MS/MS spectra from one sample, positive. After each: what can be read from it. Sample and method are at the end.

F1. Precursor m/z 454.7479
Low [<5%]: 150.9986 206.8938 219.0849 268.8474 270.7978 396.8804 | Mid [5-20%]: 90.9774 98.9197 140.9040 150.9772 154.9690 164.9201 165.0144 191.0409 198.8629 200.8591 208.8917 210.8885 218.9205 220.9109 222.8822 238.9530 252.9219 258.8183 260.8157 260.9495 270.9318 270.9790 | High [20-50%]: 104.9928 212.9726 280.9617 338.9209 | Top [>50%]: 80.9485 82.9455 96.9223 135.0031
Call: Likely inorganic or metal-containing ion. (p = 0.65). It comes off at 0.3 min.

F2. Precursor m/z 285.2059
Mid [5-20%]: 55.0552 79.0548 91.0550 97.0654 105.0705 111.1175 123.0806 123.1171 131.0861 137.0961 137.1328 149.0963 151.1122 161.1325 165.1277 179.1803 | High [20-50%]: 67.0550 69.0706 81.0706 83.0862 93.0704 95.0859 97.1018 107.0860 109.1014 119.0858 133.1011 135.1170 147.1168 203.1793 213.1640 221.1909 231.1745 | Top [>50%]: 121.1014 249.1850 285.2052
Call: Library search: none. Formula: undetermined. Losses from the precursor: 2 H2O to 249.1850, 3 H2O to 231.1745, CH2O2 + H2O to 221.1909. By mass alone: 165.1277 C11H17O+, 151.1122 C10H15O+, 137.1328 C10H17+, 135.1170 C10H15+, 123.1171 C9H15+, 123.0806 C8H11O+, 121.1014 C9H13+, 111.1175 C8H15+, 109.1014 C8H13+, 107.0860 C8H11+, 97.1018 C7H13+, 97.0654 C6H9O+, 95.0859 C7H11+, 93.0704 C7H9+, 83.0862 C6H11+, 81.0706 C6H9+, 79.0548 C6H7+, 69.0706 C5H9+, 67.0550 C5H7+. It comes off at 4.8 min.

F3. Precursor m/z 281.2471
Low [<5%]: 61.0830 91.0547 [C7H7+] 96.0119 119.0858 [C9H11+] 121.1013 133.1013 149.1312 161.1322 183.0783 245.2298 | Mid [5-20%]: 55.0551 [C4H7+] 57.0343 [C3H5O+] 85.0655 [C5H9O+] 85.1018 [C6H13+] 93.0706 [C7H9+] 99.0809 [C6H11O+] 111.1172 [C8H15+] 123.1170 [C9H15+] 135.1167 [C10H15+] 137.1326 [C10H17+] 147.1168 [C11H15+] 151.1488 [C11H19+] | High [20-50%]: 57.0707 [C4H9+] 67.0549 [C5H7+] 69.0706 [C5H9+] 71.0498 [C4H7O+] 71.0863 [C5H11+] 81.0705 [C6H9+] 83.0861 [C6H11+] 97.1017 [C7H13+] 109.1015 [C8H13+] | Top [>50%]: 95.0860 [C7H11+] 253.2525
Call: Composition C18H33O2+; not identified further. (p = 1.00). It comes off at 7.7 min.
Chance of each structure for C18H34O3 [M+H-H2O]+: 5-Ketostearic acid, CCCCCCCCCCCCCC(=O)CCCC(=O)O (0.30) | 6-[(1S)-1-hydroxytridecyl]oxan-2-one, CCCCCCCCCCCCC(O)C1CCCC(=O)O1 (0.03) | something else (0.67)

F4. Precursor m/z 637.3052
Low [<5%]: 70.0635 81.8687 103.0339 | Mid [5-20%]: 91.0551 [C7H7+] 239.0475 [C11H12O4P+] 413.0542 450.7247 469.1180 [C21H27O8P2+] 637.3018 [precursor] | High [20-50%]: 57.0707 [C4H9+] 83.0499 [C5H7O+] 147.1170 [C11H15+] 393.0868 [C15H23O8P2+] | Top [>50%]: 337.0240 [C11H15O8P2+] 525.1819 [C25H35O8P2+] 581.2424
Call: Best ion formula, uncertain: C33H51O8P2+. (p = 0.77). It comes off at 8.1 min.

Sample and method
Species: Homo sapiens
Acquired on: Q Exactive
Method: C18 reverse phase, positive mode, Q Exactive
Material: cerebrospinal fluid
Extract: methanol-water (4:1)
Clinical group: Alzheimer's disease or chronic illness
Project: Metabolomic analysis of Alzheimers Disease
